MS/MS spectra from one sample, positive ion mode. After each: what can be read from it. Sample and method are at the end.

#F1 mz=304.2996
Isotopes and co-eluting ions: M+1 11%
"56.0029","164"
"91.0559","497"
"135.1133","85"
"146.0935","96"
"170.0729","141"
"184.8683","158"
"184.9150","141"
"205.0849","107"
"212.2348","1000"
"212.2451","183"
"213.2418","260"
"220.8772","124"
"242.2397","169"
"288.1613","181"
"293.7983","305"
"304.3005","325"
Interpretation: Tentatively Benzododecinium, CCCCCCCCCCCC[N+](C)(C)Cc1ccccc1 or a related isomer (C21H38N, [M]+). Some main peaks are unassigned, so the spectrum may be mixed. tR 24.6 min. Energy setting: 15.

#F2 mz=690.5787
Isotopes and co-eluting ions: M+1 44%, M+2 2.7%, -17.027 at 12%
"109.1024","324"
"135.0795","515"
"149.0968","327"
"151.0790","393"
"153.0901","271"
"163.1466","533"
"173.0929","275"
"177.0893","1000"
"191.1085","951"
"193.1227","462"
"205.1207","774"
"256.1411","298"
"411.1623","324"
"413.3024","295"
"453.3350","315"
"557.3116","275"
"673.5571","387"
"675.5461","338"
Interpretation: Low-mass fragments fit 109.1024 C8H13+. No confident formula. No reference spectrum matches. tR 24.4 min. Energy setting: 15.

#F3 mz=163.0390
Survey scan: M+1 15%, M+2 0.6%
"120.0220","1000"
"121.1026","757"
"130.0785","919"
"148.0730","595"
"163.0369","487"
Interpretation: Composition C9H7O3+; not identified further. A better scan would help confirm this. Some main peaks are unassigned, so the spectrum may be mixed. tR 24.7 min. Energy setting: 15.

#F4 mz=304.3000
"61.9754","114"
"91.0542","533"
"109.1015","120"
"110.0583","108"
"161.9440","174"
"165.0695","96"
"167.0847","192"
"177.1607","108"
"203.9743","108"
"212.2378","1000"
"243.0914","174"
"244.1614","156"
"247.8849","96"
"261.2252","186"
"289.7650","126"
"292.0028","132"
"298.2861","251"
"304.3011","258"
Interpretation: Tentatively Benzododecinium, CCCCCCCCCCCC[N+](C)(C)Cc1ccccc1 or a related isomer (C21H38N, [M]+). tR 24.5 min. Energy setting: 15.

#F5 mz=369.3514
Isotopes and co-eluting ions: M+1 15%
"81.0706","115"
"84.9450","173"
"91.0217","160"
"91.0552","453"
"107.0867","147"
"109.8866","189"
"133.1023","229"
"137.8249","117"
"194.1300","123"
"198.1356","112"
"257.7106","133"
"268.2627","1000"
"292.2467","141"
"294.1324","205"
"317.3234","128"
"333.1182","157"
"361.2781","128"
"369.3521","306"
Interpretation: Low-mass fragments fit 107.0867 C8H11+, 81.0706 C6H9+. No confident formula. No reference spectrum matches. tR 25.0 min. Energy setting: 15.

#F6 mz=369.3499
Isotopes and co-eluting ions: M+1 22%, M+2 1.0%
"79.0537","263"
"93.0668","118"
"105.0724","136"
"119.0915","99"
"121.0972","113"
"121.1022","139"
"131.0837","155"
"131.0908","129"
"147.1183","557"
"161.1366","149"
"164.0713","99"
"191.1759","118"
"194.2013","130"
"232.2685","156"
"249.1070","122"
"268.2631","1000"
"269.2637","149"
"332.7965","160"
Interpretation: Ion formula probably C27H45+. This spectrum alone may not be enough to confirm it. Some main peaks are unassigned, so the spectrum may be mixed. tR 24.4 min. Energy setting: 15.

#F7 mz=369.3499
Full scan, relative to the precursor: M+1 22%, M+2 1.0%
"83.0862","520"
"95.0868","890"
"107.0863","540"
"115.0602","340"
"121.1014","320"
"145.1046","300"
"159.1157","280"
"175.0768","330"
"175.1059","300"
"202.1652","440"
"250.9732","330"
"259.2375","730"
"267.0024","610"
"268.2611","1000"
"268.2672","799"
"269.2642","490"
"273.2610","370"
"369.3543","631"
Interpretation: Ion formula probably C27H45+. This spectrum alone may not be enough to confirm it. Some main peaks are unassigned, so the spectrum may be mixed. tR 24.4 min. Energy setting: 15.

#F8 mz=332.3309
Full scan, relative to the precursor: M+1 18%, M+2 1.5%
"51.0421","58"
"63.9895","147"
"82.0394","53"
"91.0554","275" "C7H7+"
"95.0015","51"
"99.8663","70"
"119.9501","56"
"175.1144","56"
"183.1506","55"
"232.8943","64"
"240.2689","702" "C16H34N+ loss of C7H8"
"241.2713","129"
"269.2621","50"
"275.1663","48"
"276.1757","61"
"322.8065","85"
"327.3570","73"
"332.3330","1000" "C23H42N+ precursor"
Interpretation: Tentatively Benzyl-dimethyl-tetradecylammonium, CCCCCCCCCCCCCC[N+](C)(C)Cc1ccccc1 or a related isomer (C23H42N, [M]+). tR 24.7 min. Energy setting: 15.
Structure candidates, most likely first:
- Benzyl-dimethyl-tetradecylammonium, CCCCCCCCCCCCCC[N+](C)(C)Cc1ccccc1 as [M]+, p=62%
- N-benzylhexadecan-1-amine, CCCCCCCCCCCCCCCCNCc1ccccc1 as [M+H]+, p=7%
- Piptamine(antibiotic), CCCCCCCCCCCCCCCN(C)Cc1ccccc1 as [M+H]+, p=5%
- something else, p=26%

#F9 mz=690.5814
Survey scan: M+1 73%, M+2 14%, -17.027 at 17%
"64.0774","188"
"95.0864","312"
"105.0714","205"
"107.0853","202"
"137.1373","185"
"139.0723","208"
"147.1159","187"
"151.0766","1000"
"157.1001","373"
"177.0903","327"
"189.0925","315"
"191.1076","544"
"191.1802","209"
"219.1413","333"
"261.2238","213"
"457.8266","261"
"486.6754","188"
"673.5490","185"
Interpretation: Neutral losses: NH3 to 673.5490. Low-mass fragments fit 95.0864 C7H11+. No confident formula. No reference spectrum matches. tR 24.8 min. Energy setting: 15.

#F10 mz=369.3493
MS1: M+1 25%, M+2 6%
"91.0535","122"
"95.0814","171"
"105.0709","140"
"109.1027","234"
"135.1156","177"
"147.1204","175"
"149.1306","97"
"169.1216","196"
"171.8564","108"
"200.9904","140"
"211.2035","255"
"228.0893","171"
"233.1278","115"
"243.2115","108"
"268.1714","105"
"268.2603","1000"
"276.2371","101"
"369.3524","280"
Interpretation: Tentative formulas, best first: C22H45N2O2+, score 0.23. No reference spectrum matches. tR 24.6 min. Energy setting: 15.

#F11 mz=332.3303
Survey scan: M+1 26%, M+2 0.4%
"83.0832","40"
"85.0759","34"
"91.0547","461" "C7H7+"
"92.0559","87"
"95.0846","44" "C7H11+"
"105.0333","38"
"127.0548","102"
"138.0676","47"
"156.9531","30"
"163.1091","68"
"240.2701","1000" "C16H34N+ loss of C7H8"
"241.1348","44"
"241.2709","81"
"277.0550","53"
"289.8107","30"
"299.1830","34"
"304.2586","83"
"332.3273","572" "C23H42N+ precursor"
Interpretation: Tentatively Benzyl-dimethyl-tetradecylammonium, CCCCCCCCCCCCCC[N+](C)(C)Cc1ccccc1 or a related isomer (C23H42N, [M]+). A better scan would help confirm this. tR 24.5 min. Energy setting: 15.
Structure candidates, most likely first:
- Benzyl-dimethyl-tetradecylammonium, CCCCCCCCCCCCCC[N+](C)(C)Cc1ccccc1 as [M]+, p=58%
- N-benzylhexadecan-1-amine, CCCCCCCCCCCCCCCCNCc1ccccc1 as [M+H]+, p=5%
- Piptamine(antibiotic), CCCCCCCCCCCCCCCN(C)Cc1ccccc1 as [M+H]+, p=5%
- something else, p=32%

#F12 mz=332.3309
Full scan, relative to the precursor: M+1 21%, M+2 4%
"84.9630","53"
"85.0658","56"
"91.0545","1000" "C7H7+"
"92.0598","88"
"124.9221","47"
"149.0612","68"
"173.0956","49"
"183.0328","47"
"183.0829","68"
"231.1290","66"
"232.1873","107"
"240.1203","49"
"240.2661","543" "C16H34N+ loss of C7H8"
"240.2742","335"
"241.2705","56"
"255.7143","49"
"282.8799","76"
"332.3334","483" "C23H42N+ precursor"
Interpretation: Tentatively Benzyl-dimethyl-tetradecylammonium, CCCCCCCCCCCCCC[N+](C)(C)Cc1ccccc1 or a related isomer (C23H42N, [M]+). tR 24.9 min. Energy setting: 15.
Structure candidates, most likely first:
- Benzyl-dimethyl-tetradecylammonium, CCCCCCCCCCCCCC[N+](C)(C)Cc1ccccc1 as [M]+, p=62%
- N-benzylhexadecan-1-amine, CCCCCCCCCCCCCCCCNCc1ccccc1 as [M+H]+, p=9%
- Piptamine(antibiotic), CCCCCCCCCCCCCCCN(C)Cc1ccccc1 as [M+H]+, p=6%
- something else, p=23%

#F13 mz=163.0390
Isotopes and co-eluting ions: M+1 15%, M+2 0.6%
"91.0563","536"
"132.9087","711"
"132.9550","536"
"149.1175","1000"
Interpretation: Composition C9H7O3+; not identified further. A better scan would help confirm this. Some main peaks are unassigned, so the spectrum may be mixed. tR 24.7 min. Energy setting: 15.

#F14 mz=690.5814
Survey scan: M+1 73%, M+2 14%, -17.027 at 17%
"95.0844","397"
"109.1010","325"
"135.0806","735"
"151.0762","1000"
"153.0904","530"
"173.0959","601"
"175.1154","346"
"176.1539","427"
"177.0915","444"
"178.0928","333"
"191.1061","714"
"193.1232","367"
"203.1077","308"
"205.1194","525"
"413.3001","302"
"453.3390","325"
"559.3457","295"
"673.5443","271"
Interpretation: Tentative formulas, best first: C46H76NO3+, score 0.51. The first would be C46H72O3 as [M+NH4]+. If C46H76NO3+: fragment formulas: 453.3390 C30H45O3+, 413.3001 C27H41O3+, 205.1194 C13H17O2+, 203.1077 C13H15O2+, 193.1232 C12H17O2+, 191.1061 C12H15O2+, 177.0915 C11H13O2+, 173.0959 C12H13O+, 153.0904 C9H13O2+, 151.0762 C9H11O2+, 135.0806 C9H11O+, 109.1010 C8H13+, 95.0844 C7H11+. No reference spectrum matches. tR 24.8 min. Energy setting: 15.

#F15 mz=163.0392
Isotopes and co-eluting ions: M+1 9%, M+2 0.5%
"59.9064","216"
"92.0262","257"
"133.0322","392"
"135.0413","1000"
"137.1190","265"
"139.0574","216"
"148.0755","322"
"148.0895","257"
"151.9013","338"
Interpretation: Composition C9H7O3+; not identified further. A better scan would help confirm this. tR 24.5 min. Energy setting: 15.

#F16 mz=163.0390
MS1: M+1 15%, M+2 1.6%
"77.0395","383" "C6H5+ loss of C3H2O3"
"80.0511","574"
"105.0338","1000" "C7H5O+ loss of C2H2O2"
"133.0273","468" "C8H5O2+ loss of CH2O"
"138.0373","426"
"149.0691","468"
Interpretation: Ion formula probably C9H7O3+. tR 24.8 min. Energy setting: 15.

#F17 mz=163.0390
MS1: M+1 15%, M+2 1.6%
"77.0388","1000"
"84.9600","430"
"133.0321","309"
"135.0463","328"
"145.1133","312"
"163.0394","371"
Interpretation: C9H7O3+; most likely C9H6O3 as [M+H]+. No structure assigned. tR 24.8 min. Energy setting: 15.

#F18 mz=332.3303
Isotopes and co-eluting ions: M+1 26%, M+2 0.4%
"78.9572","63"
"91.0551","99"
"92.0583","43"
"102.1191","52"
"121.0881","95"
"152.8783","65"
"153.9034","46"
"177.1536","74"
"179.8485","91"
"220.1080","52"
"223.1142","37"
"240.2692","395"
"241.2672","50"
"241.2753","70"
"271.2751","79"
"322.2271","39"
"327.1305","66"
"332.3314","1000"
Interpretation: Tentatively Benzyl-dimethyl-tetradecylammonium, CCCCCCCCCCCCCC[N+](C)(C)Cc1ccccc1 or a related isomer (C23H42N, [M]+). tR 24.5 min. Energy setting: 15.

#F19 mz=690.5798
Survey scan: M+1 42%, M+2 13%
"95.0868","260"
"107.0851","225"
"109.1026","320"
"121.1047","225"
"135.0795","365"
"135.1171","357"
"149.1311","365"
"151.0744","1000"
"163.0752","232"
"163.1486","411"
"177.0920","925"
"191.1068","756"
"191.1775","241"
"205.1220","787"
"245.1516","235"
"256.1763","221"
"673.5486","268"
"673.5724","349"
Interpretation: Neutral losses: NH3 to 673.5486. Low-mass fragments fit 163.1486 C12H19+, 135.1171 C10H15+, 109.1026 C8H13+, 95.0868 C7H11+. Tentative formulas, best first: C46H76NO3+, score 0.35. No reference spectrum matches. tR 24.9 min. Energy setting: 15.

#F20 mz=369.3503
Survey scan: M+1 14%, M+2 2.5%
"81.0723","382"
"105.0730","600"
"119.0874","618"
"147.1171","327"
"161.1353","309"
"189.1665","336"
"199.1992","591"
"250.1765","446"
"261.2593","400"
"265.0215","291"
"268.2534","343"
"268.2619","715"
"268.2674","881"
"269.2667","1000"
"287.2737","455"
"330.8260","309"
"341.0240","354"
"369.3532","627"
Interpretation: Ion formula probably C27H45+. This spectrum alone may not be enough to confirm it. Some main peaks are unassigned, so the spectrum may be mixed. tR 24.8 min. Energy setting: 15.

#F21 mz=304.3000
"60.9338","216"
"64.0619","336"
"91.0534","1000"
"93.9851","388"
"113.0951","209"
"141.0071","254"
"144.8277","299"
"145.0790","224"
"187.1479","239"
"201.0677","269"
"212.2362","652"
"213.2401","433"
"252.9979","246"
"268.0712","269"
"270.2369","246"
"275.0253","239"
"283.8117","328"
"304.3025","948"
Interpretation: Tentatively Benzododecinium, CCCCCCCCCCCC[N+](C)(C)Cc1ccccc1 or a related isomer (C21H38N, [M]+). Some main peaks are unassigned, so the spectrum may be mixed. tR 24.5 min. Energy setting: 15.

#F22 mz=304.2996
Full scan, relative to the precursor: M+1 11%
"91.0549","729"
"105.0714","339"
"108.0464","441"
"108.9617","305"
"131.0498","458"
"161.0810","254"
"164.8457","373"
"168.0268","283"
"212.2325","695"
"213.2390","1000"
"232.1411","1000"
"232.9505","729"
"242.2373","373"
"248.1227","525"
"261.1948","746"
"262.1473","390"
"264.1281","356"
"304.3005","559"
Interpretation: Composition C21H38N+; not identified further. A better scan would help confirm this. Some main peaks are unassigned, so the spectrum may be mixed. tR 24.6 min. Energy setting: 15.

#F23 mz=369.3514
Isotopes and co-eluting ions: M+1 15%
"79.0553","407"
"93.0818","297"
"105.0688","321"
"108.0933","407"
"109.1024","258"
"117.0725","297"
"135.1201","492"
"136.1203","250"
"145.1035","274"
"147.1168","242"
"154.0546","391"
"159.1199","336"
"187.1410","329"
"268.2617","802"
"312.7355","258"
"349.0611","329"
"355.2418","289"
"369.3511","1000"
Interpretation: Ion formula probably C27H45+. This spectrum alone may not be enough to confirm it. Some main peaks are unassigned, so the spectrum may be mixed. tR 25.0 min. Energy setting: 15.

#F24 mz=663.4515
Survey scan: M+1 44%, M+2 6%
"59.0163","78"
"327.0799","300"
"384.1433","115"
"439.1950","324"
"439.2079","161"
"459.0487","69"
"478.7754","98"
"495.2645","1000" "C30H40O4P+"
"496.2649","90"
"496.2789","74"
"497.2661","84"
"536.9155","82"
"551.3267","453" "C34H48O4P+"
"552.3334","111"
"607.3858","137" "C38H56O4P+ loss of C4H8"
"607.3972","126"
"663.4490","135" "C42H64O4P+ precursor"
"663.4605","81"
Interpretation: Tentatively Tris(2,4-di-tert-butylphenyl)phosphate, CC(C)(C)c1ccc(OP(=O)(Oc2ccc(C(C)(C)C)cc2C(C)(C)C)Oc2ccc(C(C)(C)C)cc2C(C)(C)C)c(C(C)(C)C)c1 or a related isomer (C42H63O4P, [M+H]+). Class: Organic phosphoric acids and derivatives. tR 24.7 min. Energy setting: 15.
Structure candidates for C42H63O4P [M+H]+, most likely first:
- Tris(2,4-di-tert-butylphenyl)phosphate, CC(C)(C)c1ccc(OP(=O)(Oc2ccc(C(C)(C)C)cc2C(C)(C)C)Oc2ccc(C(C)(C)C)cc2C(C)(C)C)c(C(C)(C)C)c1, p=43%
- tris(2,6-ditert-butylphenyl) phosphate, CC(C)(C)c1cccc(C(C)(C)C)c1OP(=O)(Oc1c(C(C)(C)C)cccc1C(C)(C)C)Oc1c(C(C)(C)C)cccc1C(C)(C)C, p=8%
- tris(2,5-ditert-butylphenyl) phosphate, CC(C)(C)c1ccc(C(C)(C)C)c(OP(=O)(Oc2cc(C(C)(C)C)ccc2C(C)(C)C)Oc2cc(C(C)(C)C)ccc2C(C)(C)C)c1, p=4%
- something else, p=45%

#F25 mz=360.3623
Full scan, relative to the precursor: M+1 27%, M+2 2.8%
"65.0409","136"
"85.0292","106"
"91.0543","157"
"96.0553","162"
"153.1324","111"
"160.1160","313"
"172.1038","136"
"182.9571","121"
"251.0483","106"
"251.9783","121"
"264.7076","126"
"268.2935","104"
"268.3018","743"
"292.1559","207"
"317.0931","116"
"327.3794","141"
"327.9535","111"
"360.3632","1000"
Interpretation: Ion formula probably C25H46N+. A better scan would help confirm this. Some main peaks are unassigned, so the spectrum may be mixed. tR 24.9 min. Energy setting: 15.

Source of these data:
Acquired on: Waters SYNAPT G2-S
